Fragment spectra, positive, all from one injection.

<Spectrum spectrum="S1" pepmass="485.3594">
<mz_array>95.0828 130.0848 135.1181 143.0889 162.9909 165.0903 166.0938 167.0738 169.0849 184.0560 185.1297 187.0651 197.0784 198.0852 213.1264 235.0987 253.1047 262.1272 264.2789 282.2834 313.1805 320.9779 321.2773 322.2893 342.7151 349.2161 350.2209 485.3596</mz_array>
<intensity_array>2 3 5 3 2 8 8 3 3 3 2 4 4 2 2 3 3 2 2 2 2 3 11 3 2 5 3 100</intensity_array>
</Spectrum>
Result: Composition C29H50NaO4+; not identified further. This ion alone may not settle the call. RT = 334 s

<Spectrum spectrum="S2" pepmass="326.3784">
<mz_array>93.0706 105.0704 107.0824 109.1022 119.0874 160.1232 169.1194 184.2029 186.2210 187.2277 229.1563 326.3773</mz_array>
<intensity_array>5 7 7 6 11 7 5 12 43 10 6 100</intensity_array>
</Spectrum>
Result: Tentatively Didecyl-dimethylammonium, CCCCCCCCCC[N+](C)(C)CCCCCCCCCC or a related isomer (C22H48N, [M]+). RT = 335 s

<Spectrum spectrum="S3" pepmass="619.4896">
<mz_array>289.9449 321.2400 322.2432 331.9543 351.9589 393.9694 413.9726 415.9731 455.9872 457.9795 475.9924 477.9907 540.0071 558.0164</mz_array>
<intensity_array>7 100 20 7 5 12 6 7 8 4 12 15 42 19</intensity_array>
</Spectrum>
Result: Composition C36H68NaO6+; not identified further. Some main peaks are unassigned, so the spectrum may be mixed. RT = 283 s

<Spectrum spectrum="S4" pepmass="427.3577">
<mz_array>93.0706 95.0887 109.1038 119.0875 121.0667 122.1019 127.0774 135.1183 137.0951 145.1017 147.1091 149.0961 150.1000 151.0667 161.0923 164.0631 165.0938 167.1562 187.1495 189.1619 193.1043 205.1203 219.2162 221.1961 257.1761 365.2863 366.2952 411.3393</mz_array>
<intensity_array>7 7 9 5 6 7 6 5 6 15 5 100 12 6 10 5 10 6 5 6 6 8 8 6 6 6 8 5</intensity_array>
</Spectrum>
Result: Ion C29H47O2+, likely [M+H]+ of C29H46O2; structure open. RT = 266 s.
Assigned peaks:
  93.0706 = C7H9+
  145.1017 = C11H13+
  149.0961 = C10H13O+
  187.1495 = C14H19+
  365.2863 = C26H37O+ (loss of C3H10O)
Structure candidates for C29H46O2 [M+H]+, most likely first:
  Cholesta-3,5-dien-3-ol acetate, CC(=O)OC1=CC2=CCC3C(CCC4(C)C(C(C)CCCC(C)C)CCC34)C2(C)CC1, p=34%
  CC(C)=CCCC(C)=CCCC(C)=CCCC1(C)CCC2=C(C)C(O)C(C)C(C)=C2O1, p=7%
  CC(CO)CCCC(C)C1CCC2C3CC=C4C5(CC5)C(=O)CCC4(C)C3CCC12C, p=6%
  CC(C)=CCCC(C)=CCCC(C)=CCCC1(C)CCC2=C(O1)C(C)=C(C)C(O)C2C, p=4%
  something else, p=49%

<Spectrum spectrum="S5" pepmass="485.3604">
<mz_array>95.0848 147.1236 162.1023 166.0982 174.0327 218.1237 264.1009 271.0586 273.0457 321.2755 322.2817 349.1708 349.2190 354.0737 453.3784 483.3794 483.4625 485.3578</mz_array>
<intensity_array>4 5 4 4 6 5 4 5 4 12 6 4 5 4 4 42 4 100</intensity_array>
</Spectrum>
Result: Best ion formula, uncertain: C29H50NaO4+. This ion alone may not settle the call. RT = 342 s

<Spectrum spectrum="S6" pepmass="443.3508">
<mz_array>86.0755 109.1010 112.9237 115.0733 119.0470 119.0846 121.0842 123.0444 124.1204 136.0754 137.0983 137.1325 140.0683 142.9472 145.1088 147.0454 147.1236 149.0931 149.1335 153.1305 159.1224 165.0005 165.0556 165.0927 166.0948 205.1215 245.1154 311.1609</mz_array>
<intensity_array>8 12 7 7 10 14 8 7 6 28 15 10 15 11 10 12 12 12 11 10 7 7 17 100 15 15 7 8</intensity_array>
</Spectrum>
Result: Best ion formula, uncertain: C29H47O3+. Some main peaks are unassigned, so the spectrum may be mixed. RT = 277 s

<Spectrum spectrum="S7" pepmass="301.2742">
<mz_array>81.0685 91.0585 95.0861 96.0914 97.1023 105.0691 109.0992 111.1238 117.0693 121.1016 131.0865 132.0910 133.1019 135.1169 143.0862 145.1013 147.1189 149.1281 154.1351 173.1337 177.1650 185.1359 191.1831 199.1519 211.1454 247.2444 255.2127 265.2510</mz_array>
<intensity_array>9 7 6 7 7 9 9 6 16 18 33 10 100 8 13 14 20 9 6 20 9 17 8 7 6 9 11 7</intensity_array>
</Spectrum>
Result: Best ion formula, uncertain: C18H37O3+. RT = 269 s

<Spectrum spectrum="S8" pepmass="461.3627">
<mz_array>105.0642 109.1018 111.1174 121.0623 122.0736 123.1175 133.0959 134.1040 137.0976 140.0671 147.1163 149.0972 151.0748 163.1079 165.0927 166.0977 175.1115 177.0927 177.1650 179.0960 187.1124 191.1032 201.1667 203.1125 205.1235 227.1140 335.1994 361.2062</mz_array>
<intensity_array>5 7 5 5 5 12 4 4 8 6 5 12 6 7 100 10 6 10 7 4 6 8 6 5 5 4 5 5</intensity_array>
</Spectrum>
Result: Composition C29H49O4+; not identified further. A better scan would help confirm this. Some main peaks are unassigned, so the spectrum may be mixed. RT = 276 s

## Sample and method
Organism or sample type: Mus musculus
Instrument: impact
Sample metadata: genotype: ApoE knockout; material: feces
Title: ApoE-Knockout Mice Hypoxia Antibiotics
Keywords: Fecal, Mouse, Hypoxia
Repository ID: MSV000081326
